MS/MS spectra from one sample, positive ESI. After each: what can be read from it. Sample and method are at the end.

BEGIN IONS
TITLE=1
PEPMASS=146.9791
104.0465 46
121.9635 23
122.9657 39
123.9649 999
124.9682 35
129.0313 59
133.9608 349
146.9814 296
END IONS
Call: Reads as inorganic or metal-containing ion. Estimated probability 0.80. Elutes at 612 s.

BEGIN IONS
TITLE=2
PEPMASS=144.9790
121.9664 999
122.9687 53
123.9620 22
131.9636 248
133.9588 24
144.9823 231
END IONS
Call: Reads as inorganic or metal-containing ion. Estimated probability 0.80. Elutes at 620 s.

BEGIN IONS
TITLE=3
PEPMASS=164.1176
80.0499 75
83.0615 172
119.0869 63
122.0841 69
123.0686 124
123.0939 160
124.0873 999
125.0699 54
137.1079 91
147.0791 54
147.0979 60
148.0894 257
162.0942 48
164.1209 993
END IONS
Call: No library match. Formula candidates: C9H14N3+, score 0.14. Small ions: 137.1079 C8H13N2+, 80.0499 C5H6N+. Elutes at 590 s.

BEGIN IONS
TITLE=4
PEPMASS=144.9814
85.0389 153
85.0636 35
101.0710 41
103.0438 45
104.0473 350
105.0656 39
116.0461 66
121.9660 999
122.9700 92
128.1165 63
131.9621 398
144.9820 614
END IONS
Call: Best ion formula, uncertain: C2H7ClO3P+. This scan alone may not settle the call. Much of the strong signal is not assigned to this ion. Elutes at 576 s.

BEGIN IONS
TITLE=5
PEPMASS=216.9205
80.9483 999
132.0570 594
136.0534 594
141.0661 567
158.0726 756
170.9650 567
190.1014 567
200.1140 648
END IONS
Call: Reads as inorganic or metal-containing ion. This scan alone may not settle the call. Estimated probability 0.77. Elutes at 592 s.

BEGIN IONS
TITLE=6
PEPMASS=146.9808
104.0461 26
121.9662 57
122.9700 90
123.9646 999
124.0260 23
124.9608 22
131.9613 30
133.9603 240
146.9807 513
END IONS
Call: Reads as inorganic or metal-containing ion. Estimated probability 0.80. Elutes at 608 s.

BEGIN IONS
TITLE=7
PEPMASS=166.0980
82.0651 20
83.0612 69 C4H7N2+ (C4H5NO lost)
85.0398 30
123.0706 20
123.0931 30
124.0873 903 C6H10N3+ (C2H2O lost)
125.0824 94
126.1524 19
137.0979 34
148.0901 64
149.0795 20
150.0666 53 C7H8N3O+ (CH4 lost)
150.1007 44
166.0981 999 C8H12N3O+ precursor
END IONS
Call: Ion C8H12N3O+, likely [M+H]+ of C8H11N3O; structure open. Estimated probability 0.86. Elutes at 618 s.
Structure candidates for C8H11N3O [M+H]+, most likely first: N-(2,5-dimethylpyrimidin-4-yl)acetamide, CC(=O)Nc1nc(C)ncc1C (in silico) 0.09 | CC(=O)Nc1cnc(C)nc1C (in silico) 0.04 | CC(=O)Nc1nc(C)cnc1C (in silico) 0.04 | something else 0.83

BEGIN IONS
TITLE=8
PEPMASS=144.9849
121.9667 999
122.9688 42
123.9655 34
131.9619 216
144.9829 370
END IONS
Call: Reads as inorganic or metal-containing ion. This scan alone may not settle the call. Estimated probability 0.57. Elutes at 625 s.

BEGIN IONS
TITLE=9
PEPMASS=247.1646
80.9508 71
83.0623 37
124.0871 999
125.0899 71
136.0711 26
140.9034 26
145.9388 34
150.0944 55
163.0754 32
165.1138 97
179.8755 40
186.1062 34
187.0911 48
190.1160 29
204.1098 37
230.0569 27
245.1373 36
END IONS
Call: Best ion formula, uncertain: C11H23N2O4+. This scan alone may not settle the call. Estimated probability 0.80. Elutes at 587 s.

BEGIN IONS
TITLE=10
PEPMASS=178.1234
119.0485 317 C8H7O+ (C3H9N lost)
120.8876 34
135.0956 49
136.0963 51
149.1038 29
151.0932 52
151.1271 33
160.0894 44
160.9627 29
161.1067 31
178.1229 999 C11H16NO+ precursor
END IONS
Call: Ion formula C11H16NO+; adduct and structure open. This scan alone may not settle the call. Estimated probability 0.90. Elutes at 574 s.

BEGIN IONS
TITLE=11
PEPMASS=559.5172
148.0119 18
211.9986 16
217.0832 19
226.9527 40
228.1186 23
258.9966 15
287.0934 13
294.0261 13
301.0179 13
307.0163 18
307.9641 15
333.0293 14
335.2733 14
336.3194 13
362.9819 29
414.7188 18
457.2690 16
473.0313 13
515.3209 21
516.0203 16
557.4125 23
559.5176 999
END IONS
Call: Ion formula C34H68N2NaO2+; adduct and structure open. This ion alone may not settle the call. Elutes at 630 s.

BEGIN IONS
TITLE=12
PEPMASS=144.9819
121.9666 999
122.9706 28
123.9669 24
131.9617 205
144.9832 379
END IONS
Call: Reads as inorganic or metal-containing ion. Estimated probability 0.80. Elutes at 616 s.

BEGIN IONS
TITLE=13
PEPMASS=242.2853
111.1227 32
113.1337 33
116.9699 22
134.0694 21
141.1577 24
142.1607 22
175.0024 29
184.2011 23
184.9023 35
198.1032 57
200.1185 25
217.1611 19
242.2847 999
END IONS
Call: Best ion formula, uncertain: C16H36N+. This scan alone may not settle the call. Elutes at 581 s.

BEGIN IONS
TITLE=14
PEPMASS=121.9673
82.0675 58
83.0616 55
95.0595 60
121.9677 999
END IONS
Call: Reads as inorganic or metal-containing ion. This scan alone may not settle the call. Estimated probability 0.62. Elutes at 610 s.

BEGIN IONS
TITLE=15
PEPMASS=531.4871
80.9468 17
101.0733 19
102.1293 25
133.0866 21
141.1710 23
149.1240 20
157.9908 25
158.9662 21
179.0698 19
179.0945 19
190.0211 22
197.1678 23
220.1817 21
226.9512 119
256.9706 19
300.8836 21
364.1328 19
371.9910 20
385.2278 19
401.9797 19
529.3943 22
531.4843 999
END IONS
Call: Best ion formula, uncertain: C32H64N2NaO2+. This ion alone may not settle the call. Elutes at 585 s.

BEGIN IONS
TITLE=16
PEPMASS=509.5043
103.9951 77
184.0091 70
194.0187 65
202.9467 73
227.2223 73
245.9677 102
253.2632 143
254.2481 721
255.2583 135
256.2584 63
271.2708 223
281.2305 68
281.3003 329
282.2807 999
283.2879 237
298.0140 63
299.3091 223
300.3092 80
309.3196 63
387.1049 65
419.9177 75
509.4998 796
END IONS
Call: Best ion formula, uncertain: C32H65N2O2+. This scan alone may not settle the call. Elutes at 586 s.

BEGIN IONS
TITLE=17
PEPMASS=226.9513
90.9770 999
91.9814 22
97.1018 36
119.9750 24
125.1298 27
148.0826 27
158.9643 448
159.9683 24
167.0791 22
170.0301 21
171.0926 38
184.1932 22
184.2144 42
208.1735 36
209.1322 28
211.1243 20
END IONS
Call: Reads as inorganic or metal-containing ion. Estimated probability 0.80. Elutes at 609 s.

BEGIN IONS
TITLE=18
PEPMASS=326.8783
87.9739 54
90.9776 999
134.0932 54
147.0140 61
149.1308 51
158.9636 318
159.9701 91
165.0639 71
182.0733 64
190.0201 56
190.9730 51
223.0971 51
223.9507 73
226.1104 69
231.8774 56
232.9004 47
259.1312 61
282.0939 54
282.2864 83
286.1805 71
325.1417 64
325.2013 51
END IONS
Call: Reads as salt cluster ion (C2H6O6Cl2Na4K+). This scan alone may not settle the call. Estimated probability 0.82. Elutes at 591 s.

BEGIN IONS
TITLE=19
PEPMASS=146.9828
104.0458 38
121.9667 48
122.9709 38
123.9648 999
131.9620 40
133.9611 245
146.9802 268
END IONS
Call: Reads as inorganic or metal-containing ion. Estimated probability 0.80. Elutes at 618 s.

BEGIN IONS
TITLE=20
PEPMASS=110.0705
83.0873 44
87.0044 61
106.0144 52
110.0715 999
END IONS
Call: Best ion formula, uncertain: C5H8N3+. This scan alone may not settle the call. Elutes at 595 s.

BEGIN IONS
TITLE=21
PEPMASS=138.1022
97.0761 91 C5H9N2+ (C2H3N lost)
121.0788 65
138.1016 999 C7H12N3+ precursor
END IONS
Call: Ion formula C7H12N3+; adduct and structure open. This scan alone may not settle the call. Estimated probability 0.90. Elutes at 620 s.

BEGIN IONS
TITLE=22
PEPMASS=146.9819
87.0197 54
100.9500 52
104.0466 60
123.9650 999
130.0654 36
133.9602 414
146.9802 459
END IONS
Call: Reads as inorganic or metal-containing ion. Estimated probability 0.80. Elutes at 584 s.

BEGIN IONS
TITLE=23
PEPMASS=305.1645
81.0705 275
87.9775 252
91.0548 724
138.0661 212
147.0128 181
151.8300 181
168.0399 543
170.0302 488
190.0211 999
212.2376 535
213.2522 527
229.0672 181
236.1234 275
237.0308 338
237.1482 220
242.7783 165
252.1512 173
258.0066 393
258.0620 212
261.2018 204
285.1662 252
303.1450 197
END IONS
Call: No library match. No formula scored well. Small ions: 91.0548 C7H7+, 81.0705 C6H9+. Elutes at 603 s.

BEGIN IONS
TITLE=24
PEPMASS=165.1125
80.0508 29
83.0601 94 C4H7N2+ (C4H6N2 lost)
85.0392 25
107.0652 27
109.0851 21
123.0900 68
124.0874 999 C6H10N3+ (C2H3N lost)
125.0746 57
125.0831 68
148.0872 72 C8H10N3+ (NH3 lost)
165.1133 568 C8H13N4+ precursor
END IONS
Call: Best ion formula, uncertain: C8H13N4+. This scan alone may not settle the call. Estimated probability 0.89. Elutes at 575 s.

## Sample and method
Species: Homo sapiens
MS platform: maXis impact HD
Run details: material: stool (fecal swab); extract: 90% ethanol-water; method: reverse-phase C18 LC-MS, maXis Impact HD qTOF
Study: American Gut Phase 1 - Metabolomics
Accession: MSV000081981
